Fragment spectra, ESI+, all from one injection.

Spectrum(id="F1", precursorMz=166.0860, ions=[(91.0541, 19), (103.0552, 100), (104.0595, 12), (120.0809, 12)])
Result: [M+H]+ of C9H11NO2; best candidate, uncertain: Phenylalanine, NC(Cc1ccccc1)C(=O)O. Observed at 62 s.
Peak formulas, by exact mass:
m/z 91.0541 C7H7+ (loss of C2H5NO2)
m/z 103.0552 C8H7+ (loss of CH5NO2)
m/z 120.0809 C8H10N+ (loss of CH2O2)
Ranked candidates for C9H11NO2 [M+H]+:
Phenylalanine, NC(Cc1ccccc1)C(=O)O, p=0.67
something else, p=0.33

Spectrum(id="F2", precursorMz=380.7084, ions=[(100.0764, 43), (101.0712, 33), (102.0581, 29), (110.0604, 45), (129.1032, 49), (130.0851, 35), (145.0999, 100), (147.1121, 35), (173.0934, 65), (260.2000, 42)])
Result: By mass alone: 147.1121 C6H15N2O2+, 129.1032 C6H13N2O+, 101.0712 C4H9N2O+, 100.0764 C5H10NO+. No formula scored well. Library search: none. Observed at 154 s.

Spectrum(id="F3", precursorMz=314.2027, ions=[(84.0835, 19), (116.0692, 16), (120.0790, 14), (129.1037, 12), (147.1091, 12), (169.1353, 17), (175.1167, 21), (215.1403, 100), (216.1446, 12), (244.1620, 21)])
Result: No formula scored well. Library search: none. Observed at 157 s.

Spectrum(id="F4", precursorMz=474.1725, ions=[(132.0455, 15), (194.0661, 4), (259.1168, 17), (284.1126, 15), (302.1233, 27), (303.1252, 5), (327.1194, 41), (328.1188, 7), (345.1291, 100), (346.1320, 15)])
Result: Likely Folinic acid, Nc1nc(=O)c2c([nH]1)NCC(CNc1ccc(C(=O)NC(CCC(=O)O)C(=O)O)cc1)N2C=O (C20H23N7O7, [M+H]+). Likely class: Carboxylic acids and derivatives. Observed at 158 s.
Peak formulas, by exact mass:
m/z 132.0455 C8H6NO+
m/z 345.1291 C15H17N6O4+
Ranked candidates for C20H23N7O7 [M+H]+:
Folinic acid, Nc1nc(=O)c2c([nH]1)NCC(CNc1ccc(C(=O)NC(CCC(=O)O)C(=O)O)cc1)N2C=O, p=0.75
CN1C(=O)c2nc(N)nc(=O)n2CC1CNc1ccc(C(=O)NC(CCC(=O)O)C(=O)O)cc1, p=0.05
10-Formyltetrahydrofolate, Nc1nc2c(c(=O)[nH]1)NC(CN(C=O)c1ccc(C(=O)NC(CCC(=O)O)C(=O)O)cc1)CN2, p=0.03
something else, p=0.17

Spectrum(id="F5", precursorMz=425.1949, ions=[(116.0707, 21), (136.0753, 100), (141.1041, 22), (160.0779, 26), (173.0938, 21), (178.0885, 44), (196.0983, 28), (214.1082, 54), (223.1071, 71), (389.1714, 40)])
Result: By mass alone: 116.0707 C5H10NO2+. No formula scored well. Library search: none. Observed at 160 s.

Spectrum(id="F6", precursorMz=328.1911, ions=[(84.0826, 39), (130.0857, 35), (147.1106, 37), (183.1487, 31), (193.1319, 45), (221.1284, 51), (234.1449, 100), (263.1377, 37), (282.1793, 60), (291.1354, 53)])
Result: No formula scored well. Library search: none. Observed at 161 s.

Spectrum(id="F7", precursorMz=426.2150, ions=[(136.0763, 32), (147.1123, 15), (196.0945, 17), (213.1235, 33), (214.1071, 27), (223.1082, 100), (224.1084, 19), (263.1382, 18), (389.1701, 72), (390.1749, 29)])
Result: By mass alone: 147.1123 C6H15N2O2+, 136.0763 C8H10NO+. Often a marker: 136.0763 (tyrosine immonium); isomers are possible. No formula scored well. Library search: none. Observed at 161 s.

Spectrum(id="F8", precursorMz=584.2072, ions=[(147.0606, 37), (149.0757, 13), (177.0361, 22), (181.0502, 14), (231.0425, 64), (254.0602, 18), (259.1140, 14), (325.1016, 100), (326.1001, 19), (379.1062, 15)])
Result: C21H38N5O10S2+; most likely C21H37N5O10S2 as [M+H]+. No structure assigned. A better scan would help confirm this. Observed at 164 s.
Peak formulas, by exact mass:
m/z 177.0361 C10H9OS+
Ranked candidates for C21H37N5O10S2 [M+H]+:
CC(C)(CO)C(O)C(=O)NCCC(=O)NCCSSCC(NC(=O)CCC(N)C(=O)O)C(=O)NCC(=O)O (in silico), p=0.16
something else, p=0.84

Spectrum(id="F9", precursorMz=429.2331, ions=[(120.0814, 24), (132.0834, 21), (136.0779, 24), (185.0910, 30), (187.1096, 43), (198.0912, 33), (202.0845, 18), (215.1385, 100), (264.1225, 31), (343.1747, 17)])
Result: Ion formula probably C19H33N4O7+. A better scan would help confirm this. Observed at 165 s.
Peak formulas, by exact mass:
m/z 120.0814 C8H10N+
m/z 185.0910 C8H13N2O3+
m/z 187.1096 C11H13N3+•
m/z 198.0912 C13H12NO+
m/z 215.1385 C10H19N2O3+
m/z 264.1225 C14H18NO4+

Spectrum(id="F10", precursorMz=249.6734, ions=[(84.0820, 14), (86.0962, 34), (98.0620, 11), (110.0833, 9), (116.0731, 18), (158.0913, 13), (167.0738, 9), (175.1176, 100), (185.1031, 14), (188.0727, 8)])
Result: No formula scored well. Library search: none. Observed at 167 s.

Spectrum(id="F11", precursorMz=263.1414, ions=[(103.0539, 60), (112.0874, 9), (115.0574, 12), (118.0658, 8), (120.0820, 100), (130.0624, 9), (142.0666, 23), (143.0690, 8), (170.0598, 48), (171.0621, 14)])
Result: By mass alone: 118.0658 C8H8N+, 103.0539 C8H7+. No formula scored well. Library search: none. Observed at 167 s.

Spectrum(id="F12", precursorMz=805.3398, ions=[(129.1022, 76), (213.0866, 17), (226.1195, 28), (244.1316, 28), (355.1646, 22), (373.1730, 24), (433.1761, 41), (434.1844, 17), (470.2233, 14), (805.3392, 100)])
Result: Ion formula probably C32H53N8O14S+. Observed at 168 s.
Peak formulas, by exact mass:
m/z 129.1022 C6H13N2O+
m/z 226.1195 C10H16N3O3+
m/z 805.3392 C32H53N8O14S+ precursor

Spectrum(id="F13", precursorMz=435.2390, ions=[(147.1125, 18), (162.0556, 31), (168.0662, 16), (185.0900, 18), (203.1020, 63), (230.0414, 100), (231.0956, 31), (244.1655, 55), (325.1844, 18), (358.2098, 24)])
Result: No formula scored well. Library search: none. Observed at 170 s.

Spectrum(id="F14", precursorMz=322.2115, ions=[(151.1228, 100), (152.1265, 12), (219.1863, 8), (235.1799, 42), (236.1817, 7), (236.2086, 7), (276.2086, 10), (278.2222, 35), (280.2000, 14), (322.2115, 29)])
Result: C17H28N3O3+; most likely C17H27N3O3 as [M+H]+. No structure assigned. A better scan would help confirm this. Observed at 172 s.
Peak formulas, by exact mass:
m/z 151.1228 C9H15N2+
m/z 219.1863 C14H23N2+
m/z 235.1799 C14H23N2O+ (loss of C3H5NO2)
m/z 276.2086 C16H26N3O+ (loss of CH2O2)
m/z 278.2222 C16H28N3O+ (loss of CO2)
m/z 280.2000 C15H26N3O2+ (loss of C2H2O)
m/z 322.2115 C17H28N3O3+ precursor

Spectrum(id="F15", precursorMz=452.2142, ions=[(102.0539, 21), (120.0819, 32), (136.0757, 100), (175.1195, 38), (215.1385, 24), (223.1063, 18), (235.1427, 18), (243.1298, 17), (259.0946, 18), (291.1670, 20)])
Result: By mass alone: 120.0819 C8H10N+, 102.0539 C4H8NO2+. Often a marker: 120.0819 (phenylalanine immonium); isomers are possible. No formula scored well. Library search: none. Observed at 174 s.

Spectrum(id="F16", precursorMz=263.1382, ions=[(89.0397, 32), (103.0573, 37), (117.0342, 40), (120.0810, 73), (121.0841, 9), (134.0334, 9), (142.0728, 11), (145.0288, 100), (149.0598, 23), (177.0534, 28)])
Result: C14H19N2O3+; most likely C14H18N2O3 as [M+H]+. No structure assigned. Observed at 177 s.
Peak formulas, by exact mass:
m/z 89.0397 C7H5+
m/z 117.0342 C8H5O+
m/z 120.0810 C8H10N+
m/z 145.0288 C9H5O2+
m/z 149.0598 C9H9O2+
m/z 177.0534 C10H9O3+ (loss of C4H10N2)
Ranked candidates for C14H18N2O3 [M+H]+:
COc1cc(C=CC(=O)N2CCNCC2)ccc1O, p=0.33
something else, p=0.67

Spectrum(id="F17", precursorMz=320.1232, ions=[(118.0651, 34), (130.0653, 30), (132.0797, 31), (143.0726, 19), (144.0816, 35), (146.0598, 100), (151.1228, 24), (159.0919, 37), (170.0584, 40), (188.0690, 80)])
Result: [M+H]+ of C15H17N3O5; a weak lead is O=C(CCC(=O)NC(Cc1c[nH]c2ccccc12)C(=O)O)NO or something close to it. Observed at 178 s.
Peak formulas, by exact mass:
m/z 118.0651 C8H8N+
m/z 130.0653 C9H8N+
m/z 132.0797 C9H10N+
m/z 143.0726 C10H9N+•
m/z 144.0816 C10H10N+
m/z 146.0598 C9H8NO+
m/z 151.1228 C9H15N2+
m/z 159.0919 C10H11N2+
m/z 170.0584 C8H10O4+•

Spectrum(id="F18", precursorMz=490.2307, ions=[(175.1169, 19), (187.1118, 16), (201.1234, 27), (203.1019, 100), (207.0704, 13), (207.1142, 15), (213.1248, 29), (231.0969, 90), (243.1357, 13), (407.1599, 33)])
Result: No formula scored well. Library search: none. Observed at 178 s.

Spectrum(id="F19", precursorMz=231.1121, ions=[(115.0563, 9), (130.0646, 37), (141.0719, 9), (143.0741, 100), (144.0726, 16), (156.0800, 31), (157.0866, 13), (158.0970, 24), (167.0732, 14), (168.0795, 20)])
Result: [M+H]+ of C13H14N2O2; best candidate, uncertain: Tetrahydroharman-3-carboxylic acid, CC1NC(C(=O)O)Cc2c1[nH]c1ccccc21. Observed at 179 s.
Peak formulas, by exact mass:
m/z 130.0646 C9H8N+
m/z 143.0741 C10H9N+•
m/z 156.0800 C11H10N+ (loss of C2H5NO2)
m/z 158.0970 C11H12N+ (loss of C2H3NO2)
m/z 167.0732 C12H9N+•
m/z 168.0795 C12H10N+ (loss of CH5NO2)
Ranked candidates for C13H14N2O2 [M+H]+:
Tetrahydroharman-3-carboxylic acid, CC1NC(C(=O)O)Cc2c1[nH]c1ccccc21, p=0.69
CC1c2c([nH]c3ccccc23)CNC1C(=O)O, p=0.04
something else, p=0.27

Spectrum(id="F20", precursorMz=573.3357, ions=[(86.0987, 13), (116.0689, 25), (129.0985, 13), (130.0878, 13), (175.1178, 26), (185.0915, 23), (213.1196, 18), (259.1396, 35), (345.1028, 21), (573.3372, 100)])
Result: No formula scored well. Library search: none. Observed at 180 s.

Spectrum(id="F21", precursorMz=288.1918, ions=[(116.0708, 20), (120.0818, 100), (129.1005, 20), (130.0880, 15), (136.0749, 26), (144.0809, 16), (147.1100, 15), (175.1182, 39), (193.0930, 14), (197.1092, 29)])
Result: Ion formula probably C13H26N3O4+. This spectrum alone may not be enough to confirm it. Observed at 183 s.
Peak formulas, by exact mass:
m/z 116.0708 C5H10NO2+
m/z 120.0818 C8H10N+
m/z 136.0749 C8H10NO+
m/z 144.0809 C10H10N+

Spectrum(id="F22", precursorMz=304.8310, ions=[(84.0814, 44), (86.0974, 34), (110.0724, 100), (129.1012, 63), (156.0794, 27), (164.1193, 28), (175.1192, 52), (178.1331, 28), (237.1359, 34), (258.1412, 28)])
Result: By mass alone: 86.0974 C5H12N+, 84.0814 C5H10N+. Often a marker: 86.0974 (leucine or isoleucine immonium), 84.0814 (lysine or pipecolate immonium); isomers are possible. No formula scored well. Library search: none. Observed at 185 s.

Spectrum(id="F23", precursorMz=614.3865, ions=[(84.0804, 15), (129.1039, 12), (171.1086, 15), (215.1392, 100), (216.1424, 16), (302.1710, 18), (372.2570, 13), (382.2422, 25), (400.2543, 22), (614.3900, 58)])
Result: By mass alone: 84.0804 C5H10N+. No formula scored well. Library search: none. Observed at 186 s.

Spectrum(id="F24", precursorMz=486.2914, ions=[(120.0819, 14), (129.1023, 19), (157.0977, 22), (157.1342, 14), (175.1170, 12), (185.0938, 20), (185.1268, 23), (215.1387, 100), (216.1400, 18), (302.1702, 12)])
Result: C22H40N5O7+; most likely C22H39N5O7 as [M+H]+. No structure assigned. Observed at 188 s.
Peak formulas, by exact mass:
m/z 120.0819 C8H10N+
m/z 129.1023 C6H13N2O+
m/z 157.0977 C7H13N2O2+
m/z 157.1342 C8H17N2O+
m/z 185.0938 C11H11N3+•
m/z 215.1387 C10H19N2O3+
m/z 302.1702 C13H24N3O5+

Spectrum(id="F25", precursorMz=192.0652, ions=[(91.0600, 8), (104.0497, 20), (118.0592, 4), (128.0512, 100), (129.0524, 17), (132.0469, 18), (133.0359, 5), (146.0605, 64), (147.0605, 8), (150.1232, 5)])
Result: Ion formula probably C10H10NO3+. This spectrum alone may not be enough to confirm it. Some main peaks are unassigned, so the spectrum may be mixed. Observed at 193 s.

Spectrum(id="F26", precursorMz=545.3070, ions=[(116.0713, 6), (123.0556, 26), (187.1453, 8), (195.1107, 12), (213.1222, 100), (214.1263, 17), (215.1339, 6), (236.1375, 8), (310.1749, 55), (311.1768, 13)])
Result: C27H41N6O6+; most likely C27H40N6O6 as [M+H]+. No structure assigned. Observed at 193 s.
Peak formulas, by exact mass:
m/z 116.0713 C5H10NO2+
m/z 123.0556 C6H7N2O+
m/z 187.1453 C9H19N2O2+
m/z 213.1222 C10H17N2O3+
m/z 310.1749 C15H24N3O4+

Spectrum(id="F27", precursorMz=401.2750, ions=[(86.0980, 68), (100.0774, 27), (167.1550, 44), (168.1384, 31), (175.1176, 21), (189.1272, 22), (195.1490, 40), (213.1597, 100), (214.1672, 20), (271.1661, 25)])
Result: By mass alone: 167.1550 C10H19N2+. No formula scored well. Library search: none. Observed at 195 s.

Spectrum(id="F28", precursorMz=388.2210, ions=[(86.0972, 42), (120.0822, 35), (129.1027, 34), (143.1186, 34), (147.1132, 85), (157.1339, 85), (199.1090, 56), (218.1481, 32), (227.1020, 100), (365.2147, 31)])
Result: By mass alone: 143.1186 C7H15N2O+, 86.0972 C5H12N+. Often a marker: 86.0972 (leucine or isoleucine immonium); isomers are possible. No formula scored well. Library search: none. Observed at 196 s.

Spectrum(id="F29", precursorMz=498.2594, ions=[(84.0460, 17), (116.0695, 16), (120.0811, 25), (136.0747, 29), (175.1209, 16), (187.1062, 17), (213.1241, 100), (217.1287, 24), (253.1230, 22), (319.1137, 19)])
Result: By mass alone: 120.0811 C8H10N+, 116.0695 C5H10NO2+. Often a marker: 120.0811 (phenylalanine immonium); isomers are possible. No formula scored well. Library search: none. Observed at 198 s.

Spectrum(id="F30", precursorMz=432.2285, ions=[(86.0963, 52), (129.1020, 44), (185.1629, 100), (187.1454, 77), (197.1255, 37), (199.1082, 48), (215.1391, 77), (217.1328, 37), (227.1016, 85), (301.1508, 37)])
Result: By mass alone: 86.0963 C5H12N+. Often a marker: 86.0963 (leucine or isoleucine immonium); isomers are possible. No formula scored well. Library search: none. Observed at 199 s.

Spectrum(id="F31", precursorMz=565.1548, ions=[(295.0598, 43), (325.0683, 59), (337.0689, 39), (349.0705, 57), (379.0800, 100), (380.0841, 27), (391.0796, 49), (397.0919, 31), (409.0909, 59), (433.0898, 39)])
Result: Ion formula C26H29O14+; adduct and structure open. Likely class: Flavonoids. Observed at 200 s.
Peak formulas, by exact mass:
m/z 295.0598 C17H11O5+
m/z 325.0683 C18H13O6+
m/z 337.0689 C19H13O6+
m/z 397.0919 C21H17O8+
m/z 433.0898 C24H17O8+

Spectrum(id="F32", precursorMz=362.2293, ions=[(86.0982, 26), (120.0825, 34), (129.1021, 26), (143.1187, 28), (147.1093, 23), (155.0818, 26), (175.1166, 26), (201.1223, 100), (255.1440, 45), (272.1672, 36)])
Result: By mass alone: 143.1187 C7H15N2O+. No formula scored well. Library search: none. Observed at 200 s.

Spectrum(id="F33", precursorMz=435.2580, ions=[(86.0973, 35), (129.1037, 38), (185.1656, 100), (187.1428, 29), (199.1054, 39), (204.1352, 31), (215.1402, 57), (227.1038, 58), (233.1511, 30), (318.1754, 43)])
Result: By mass alone: 86.0973 C5H12N+. Often a marker: 86.0973 (leucine or isoleucine immonium); isomers are possible. No formula scored well. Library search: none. Observed at 202 s.

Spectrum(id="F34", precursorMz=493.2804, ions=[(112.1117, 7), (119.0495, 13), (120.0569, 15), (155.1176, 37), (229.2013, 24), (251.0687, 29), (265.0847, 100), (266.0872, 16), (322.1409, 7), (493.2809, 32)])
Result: [M+H]+ of C28H36N4O4; a weak lead is O=C1C2c3cc(ccc3OC2c2ccc(O)cc2)C2CC(O)=NCCCN1CCCCNCCCN2 or something close to it. Observed at 203 s.
Peak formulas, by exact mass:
m/z 112.1117 C7H14N+
m/z 119.0495 C8H7O+
m/z 120.0569 C8H8O+•
m/z 155.1176 C8H15N2O+
m/z 229.2013 C11H25N4O+
m/z 265.0847 C17H13O3+
m/z 493.2809 C28H37N4O4+ precursor
Ranked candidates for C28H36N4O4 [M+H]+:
O=C1C2c3cc(ccc3OC2c2ccc(O)cc2)C2CC(O)=NCCCN1CCCCNCCCN2, p=0.35
O=C1CC2NCCCNCCCCN(CCCN1)C(=O)C=Cc1ccc(O)c(c1)Oc1ccc2cc1, p=0.12
O=C1CC2NCCCNCCCCN(CCCN1)C(=O)C1c3c(cccc32)OC1c1ccc(O)cc1, p=0.11
O=C1CC2NCCCCNCCCN(CCCN1)C(=O)C1c3cc2ccc3OC1c1ccc(O)cc1, p=0.06
something else, p=0.36

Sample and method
Sample origin: Mus musculus
Mass spectrometer: maXis
Preparation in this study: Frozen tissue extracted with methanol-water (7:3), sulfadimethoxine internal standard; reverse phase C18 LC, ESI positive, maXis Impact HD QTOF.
Study design: Antibiotic-treated mice were gavaged with individual bile acids (glycocholic, taurocholic, tyrosocholic, or a phenylalanocholic/leucocholic/tyrosocholic mix) or vehicle. Tissues and blood from many body sites were profiled by LC-MS to map bile acid distribution.
Method: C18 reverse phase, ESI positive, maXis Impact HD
Treatment: vehicle gavage
Background: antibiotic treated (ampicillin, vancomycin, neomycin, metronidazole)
Health: healthy
Extract: methanol-water (7:3)
Material: caecum
Title: Antibiotic Mice All Tissue
Tags: Antibiotics, Bile Acids, Mice tissue
